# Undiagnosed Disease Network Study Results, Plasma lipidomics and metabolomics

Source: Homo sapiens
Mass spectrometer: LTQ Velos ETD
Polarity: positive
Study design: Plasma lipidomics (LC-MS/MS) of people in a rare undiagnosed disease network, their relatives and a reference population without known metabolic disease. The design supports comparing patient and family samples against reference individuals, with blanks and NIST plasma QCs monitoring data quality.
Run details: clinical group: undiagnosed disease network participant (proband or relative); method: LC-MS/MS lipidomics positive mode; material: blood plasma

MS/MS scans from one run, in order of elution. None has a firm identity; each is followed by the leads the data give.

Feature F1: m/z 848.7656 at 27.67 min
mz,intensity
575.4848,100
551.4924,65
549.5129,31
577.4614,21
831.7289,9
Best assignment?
Tentative composition C53H102NO6+. Much of the strong signal is not assigned to this ion.

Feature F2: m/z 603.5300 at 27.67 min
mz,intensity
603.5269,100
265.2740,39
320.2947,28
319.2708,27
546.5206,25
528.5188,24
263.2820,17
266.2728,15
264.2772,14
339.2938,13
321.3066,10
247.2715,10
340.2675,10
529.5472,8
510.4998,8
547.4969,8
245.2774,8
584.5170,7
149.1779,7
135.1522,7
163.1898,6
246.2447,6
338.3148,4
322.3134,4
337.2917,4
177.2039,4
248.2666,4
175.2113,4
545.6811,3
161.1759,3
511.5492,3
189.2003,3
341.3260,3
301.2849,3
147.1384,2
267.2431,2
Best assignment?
Low-mass fragments fit 161.1759 C7H21N4+.

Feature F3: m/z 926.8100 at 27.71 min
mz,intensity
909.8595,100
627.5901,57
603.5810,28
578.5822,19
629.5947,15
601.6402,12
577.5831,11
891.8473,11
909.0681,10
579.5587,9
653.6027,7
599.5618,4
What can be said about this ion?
Tentative composition C59H108NO6+. This scan alone may not settle the call.

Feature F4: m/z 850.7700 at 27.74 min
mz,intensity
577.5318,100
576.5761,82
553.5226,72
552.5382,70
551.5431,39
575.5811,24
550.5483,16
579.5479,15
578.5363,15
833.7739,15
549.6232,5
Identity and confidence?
Tentative composition C53H102NO6+. What was isolated is the M+2 isotope of that ion.

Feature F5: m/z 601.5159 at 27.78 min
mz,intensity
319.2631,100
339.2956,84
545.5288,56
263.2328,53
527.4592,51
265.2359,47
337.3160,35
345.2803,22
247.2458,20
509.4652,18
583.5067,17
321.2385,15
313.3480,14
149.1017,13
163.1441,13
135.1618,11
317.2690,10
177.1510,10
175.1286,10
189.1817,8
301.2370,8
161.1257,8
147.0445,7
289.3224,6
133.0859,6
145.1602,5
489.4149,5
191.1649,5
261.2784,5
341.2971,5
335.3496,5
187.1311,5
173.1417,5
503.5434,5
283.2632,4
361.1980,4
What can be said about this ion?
Tentative composition C39H69O4+.

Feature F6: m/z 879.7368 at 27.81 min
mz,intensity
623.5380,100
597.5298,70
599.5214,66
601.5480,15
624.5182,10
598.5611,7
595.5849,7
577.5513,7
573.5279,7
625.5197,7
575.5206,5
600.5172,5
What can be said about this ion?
Likely formula C55H100O6 ([M+Na]+, ion C55H100NaO6+). Likely class: Glycerolipids. This scan alone may not settle the call.
Peaks:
- 625.5197 C41H69O4+
- 599.5214 C36H71O6+
- 575.5206 C34H71O6+

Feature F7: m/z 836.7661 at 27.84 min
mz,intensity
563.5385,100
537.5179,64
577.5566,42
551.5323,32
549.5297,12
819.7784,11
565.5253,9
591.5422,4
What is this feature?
Tentative composition C52H102NO6+.

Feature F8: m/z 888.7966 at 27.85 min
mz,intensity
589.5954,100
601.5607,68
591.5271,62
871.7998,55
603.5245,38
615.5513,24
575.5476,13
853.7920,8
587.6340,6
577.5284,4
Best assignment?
The ion is C56H106NO6+.

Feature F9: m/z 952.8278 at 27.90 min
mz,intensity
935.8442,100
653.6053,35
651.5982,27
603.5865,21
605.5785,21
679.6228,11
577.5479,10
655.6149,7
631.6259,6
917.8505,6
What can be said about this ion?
The ion is C61H110NO6+. This scan alone may not settle the call.

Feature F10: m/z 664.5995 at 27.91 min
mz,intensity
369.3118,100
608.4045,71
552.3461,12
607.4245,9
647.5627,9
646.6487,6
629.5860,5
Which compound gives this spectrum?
Tentative composition C45H78NO2+. This scan alone may not settle the call.

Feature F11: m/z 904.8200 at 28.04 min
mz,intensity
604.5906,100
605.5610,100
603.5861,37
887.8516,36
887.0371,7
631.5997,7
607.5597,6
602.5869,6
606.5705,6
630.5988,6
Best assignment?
Tentative composition C57H108NO6+. What was isolated is the M+2 isotope of that ion.

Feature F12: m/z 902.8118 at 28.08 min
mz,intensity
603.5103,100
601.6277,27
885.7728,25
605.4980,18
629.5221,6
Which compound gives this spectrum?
Tentative composition C57H108NO6+. This scan alone may not settle the call. Much of the strong signal is not assigned to this ion.

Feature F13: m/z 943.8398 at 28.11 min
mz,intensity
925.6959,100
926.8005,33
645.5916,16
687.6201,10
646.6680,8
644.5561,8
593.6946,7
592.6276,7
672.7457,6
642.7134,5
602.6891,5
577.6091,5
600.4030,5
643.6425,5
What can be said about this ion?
Tentative composition C59H111N2O6+. Another ion of the same compound would help confirm this.

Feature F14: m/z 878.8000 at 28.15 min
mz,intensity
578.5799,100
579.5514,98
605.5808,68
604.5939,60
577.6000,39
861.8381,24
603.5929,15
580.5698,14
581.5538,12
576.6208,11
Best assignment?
Tentative composition C55H106NO6+. What was isolated is the M+2 isotope of that ion.

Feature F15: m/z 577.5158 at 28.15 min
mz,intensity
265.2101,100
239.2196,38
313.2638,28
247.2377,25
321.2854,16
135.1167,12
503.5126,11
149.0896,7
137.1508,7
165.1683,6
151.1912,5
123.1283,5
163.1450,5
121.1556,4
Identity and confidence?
Tentative composition C37H69O4+. This scan alone may not settle the call.

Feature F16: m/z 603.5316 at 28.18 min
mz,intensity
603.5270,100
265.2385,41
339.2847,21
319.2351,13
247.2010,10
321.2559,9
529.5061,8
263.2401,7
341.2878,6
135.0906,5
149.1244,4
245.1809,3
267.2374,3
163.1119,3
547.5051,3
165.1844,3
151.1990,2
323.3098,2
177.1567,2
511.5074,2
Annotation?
Low-mass fragments fit 163.1119 C11H15O+, 135.0906 C8H11N2+.
